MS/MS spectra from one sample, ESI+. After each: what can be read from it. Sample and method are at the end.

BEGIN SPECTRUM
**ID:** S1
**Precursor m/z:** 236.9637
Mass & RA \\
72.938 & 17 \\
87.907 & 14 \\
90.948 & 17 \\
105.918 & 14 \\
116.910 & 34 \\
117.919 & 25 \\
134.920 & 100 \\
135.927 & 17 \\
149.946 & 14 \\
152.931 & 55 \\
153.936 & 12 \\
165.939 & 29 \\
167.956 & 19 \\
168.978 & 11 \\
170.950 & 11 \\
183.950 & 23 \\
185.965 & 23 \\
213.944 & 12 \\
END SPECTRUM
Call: Likely inorganic or metal-containing ion. Retention time: 586 s.

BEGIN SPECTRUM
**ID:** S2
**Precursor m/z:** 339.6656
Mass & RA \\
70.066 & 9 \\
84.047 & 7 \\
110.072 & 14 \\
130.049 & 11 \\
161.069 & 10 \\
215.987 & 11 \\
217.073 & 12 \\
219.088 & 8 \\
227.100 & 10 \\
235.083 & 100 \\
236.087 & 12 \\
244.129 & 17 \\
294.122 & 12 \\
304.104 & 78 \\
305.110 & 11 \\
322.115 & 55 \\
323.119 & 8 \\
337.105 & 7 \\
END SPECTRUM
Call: Small ions: 70.066 C4H8N+. Retention time: 111 s.

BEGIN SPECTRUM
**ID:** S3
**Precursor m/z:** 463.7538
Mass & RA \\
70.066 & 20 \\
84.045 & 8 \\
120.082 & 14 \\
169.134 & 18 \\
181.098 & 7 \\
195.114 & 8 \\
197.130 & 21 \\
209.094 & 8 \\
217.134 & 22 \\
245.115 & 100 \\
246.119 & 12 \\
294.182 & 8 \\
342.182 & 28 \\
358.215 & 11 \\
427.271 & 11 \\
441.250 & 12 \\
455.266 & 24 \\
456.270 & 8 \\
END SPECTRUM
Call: Small ions: 120.082 C8H10N+, 84.045 C4H6NO+, 70.066 C4H8N+. Retention time: 187 s.

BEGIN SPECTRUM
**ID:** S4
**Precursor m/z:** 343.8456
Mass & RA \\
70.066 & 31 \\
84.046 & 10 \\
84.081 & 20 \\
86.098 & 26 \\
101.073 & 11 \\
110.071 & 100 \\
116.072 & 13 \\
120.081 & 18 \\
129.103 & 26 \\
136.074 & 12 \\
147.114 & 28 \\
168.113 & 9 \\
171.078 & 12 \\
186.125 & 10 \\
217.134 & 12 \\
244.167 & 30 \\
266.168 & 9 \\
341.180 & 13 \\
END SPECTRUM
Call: Small ions: 120.081 C8H10N+, 116.072 C5H10NO2+, 110.071 C5H8N3+, 101.073 C4H9N2O+, 86.098 C5H12N+, 84.081 C5H10N+, 70.066 C4H8N+. Retention time: 131 s.

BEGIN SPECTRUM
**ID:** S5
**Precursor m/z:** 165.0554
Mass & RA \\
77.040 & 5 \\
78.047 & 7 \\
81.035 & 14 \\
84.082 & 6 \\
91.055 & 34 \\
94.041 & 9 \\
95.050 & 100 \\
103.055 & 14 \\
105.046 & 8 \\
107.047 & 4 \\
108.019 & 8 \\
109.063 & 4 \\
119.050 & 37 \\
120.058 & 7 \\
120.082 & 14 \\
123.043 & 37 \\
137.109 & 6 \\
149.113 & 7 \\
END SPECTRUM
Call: Mass differences fit CH2O2 to 119.050, C2H2O3 to 91.055. Small ions: 103.055 C8H7+, 91.055 C7H7+, 81.035 C5H5O+. Retention time: 20 s.

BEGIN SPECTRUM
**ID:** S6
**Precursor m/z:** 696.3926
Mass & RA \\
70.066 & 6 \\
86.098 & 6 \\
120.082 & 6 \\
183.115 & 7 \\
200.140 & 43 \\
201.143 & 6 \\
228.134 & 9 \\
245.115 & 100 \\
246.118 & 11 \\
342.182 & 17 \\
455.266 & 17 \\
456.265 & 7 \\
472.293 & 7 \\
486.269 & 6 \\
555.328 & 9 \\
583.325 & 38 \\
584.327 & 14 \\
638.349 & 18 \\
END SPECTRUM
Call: Small ions: 120.082 C8H10N+, 86.098 C5H12N+, 70.066 C4H8N+. Retention time: 218 s.

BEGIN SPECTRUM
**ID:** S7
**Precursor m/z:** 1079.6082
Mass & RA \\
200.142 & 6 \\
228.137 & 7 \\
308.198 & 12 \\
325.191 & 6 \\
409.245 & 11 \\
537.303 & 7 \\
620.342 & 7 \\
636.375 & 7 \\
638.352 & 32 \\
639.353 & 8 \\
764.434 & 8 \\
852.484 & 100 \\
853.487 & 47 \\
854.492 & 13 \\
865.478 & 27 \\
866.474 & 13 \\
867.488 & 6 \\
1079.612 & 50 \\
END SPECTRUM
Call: Tentatively CCC(C)C(NC(=O)C(N)CC(N)=O)C(=O)N1CCCC1C(=O)N1CCCC1C(=O)NC(CC(C)C)C(=O)NC(C(=O)NC(CCC(N)=O)C(=O)NC(C(=O)N1CCCC1C(=O)NC(C(=O)O)C(C)C)C(C)O)C(C)O or a related isomer (C49H82N12O15, [M+H]+). Retention time: 184 s.
Structure candidates for C49H82N12O15 [M+H]+, most likely first: CCC(C)C(NC(=O)C(N)CC(N)=O)C(=O)N1CCCC1C(=O)N1CCCC1C(=O)NC(CC(C)C)C(=O)NC(C(=O)NC(CCC(N)=O)C(=O)NC(C(=O)N1CCCC1C(=O)NC(C(=O)O)C(C)C)C(C)O)C(C)O 0.34; CC(C)CC(NC(=O)C1CCCN1C(=O)C1CCCN1C(=O)C(CC(C)C)NC(=O)C(N)CC(N)=O)C(=O)NC(C(=O)NC(CCC(N)=O)C(=O)NC(C(=O)N1CCCC1C(=O)NC(C(=O)O)C(C)C)C(C)O)C(C)O (in silico) 0.03; other 0.63

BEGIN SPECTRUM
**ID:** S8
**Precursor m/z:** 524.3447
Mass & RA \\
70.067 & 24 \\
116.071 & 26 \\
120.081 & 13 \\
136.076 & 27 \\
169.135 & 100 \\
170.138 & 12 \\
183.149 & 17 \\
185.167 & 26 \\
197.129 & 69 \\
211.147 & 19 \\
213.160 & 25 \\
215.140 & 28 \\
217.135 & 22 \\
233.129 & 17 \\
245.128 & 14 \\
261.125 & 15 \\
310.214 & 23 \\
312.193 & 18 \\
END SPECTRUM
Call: Tentatively CC(C)CC(NC(=O)C(N)C(C)C)C(=O)N1CCCC1C(=O)NC(C(=O)N1CCCC1C(=O)O)C(C)C or a related isomer (C26H45N5O6, [M+H]+). This scan alone may not settle the call. Retention time: 180 s.
Structure candidates for C26H45N5O6 [M+H]+, most likely first: CC(C)CC(NC(=O)C(N)C(C)C)C(=O)N1CCCC1C(=O)NC(C(=O)N1CCCC1C(=O)O)C(C)C 0.36; CCC(C)C(NC(=O)C(N)C(C)C)C(=O)N1CCCC1C(=O)NC(C(=O)N1CCCC1C(=O)O)C(C)C (in silico) 0.04; other 0.60
Assigned peaks: 70.067: C4H8N+; 116.071: C5H10NO2+; 120.081: C8H10N+; 136.076: C8H10NO+; 169.135: C9H17N2O+; 185.167: C10H21N2O+; 197.129: C10H17N2O2+; 211.147: C11H19N2O2+; 213.160: C11H21N2O2+; 215.140: C10H19N2O3+; 217.135: C13H17N2O+; 233.129: C13H17N2O2+; 261.125: C14H17N2O3+; 310.214: C16H28N3O3+; 312.193: C15H26N3O4+

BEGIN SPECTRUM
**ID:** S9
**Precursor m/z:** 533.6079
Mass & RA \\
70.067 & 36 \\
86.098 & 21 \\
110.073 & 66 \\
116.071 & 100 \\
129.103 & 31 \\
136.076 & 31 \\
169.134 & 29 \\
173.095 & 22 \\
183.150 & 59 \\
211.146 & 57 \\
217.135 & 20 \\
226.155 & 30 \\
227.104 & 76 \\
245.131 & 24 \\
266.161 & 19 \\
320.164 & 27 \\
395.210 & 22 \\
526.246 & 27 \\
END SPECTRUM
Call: Small ions: 116.071 C5H10NO2+, 86.098 C5H12N+, 70.067 C4H8N+. Retention time: 176 s.

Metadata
Organism: Bifidobacterium longum subsp. infantis
Instrument: impact HD
Setting: anaerobic
Material: bacterial culture
Strain: ATCC 15697
Treatment: reference chemical compound mix
Medium: diluted BHI
Extract: methanol-water (1:1)
Time: 48 h
Data set: Human Gut Bacteria Pilot Biotransformation 48h
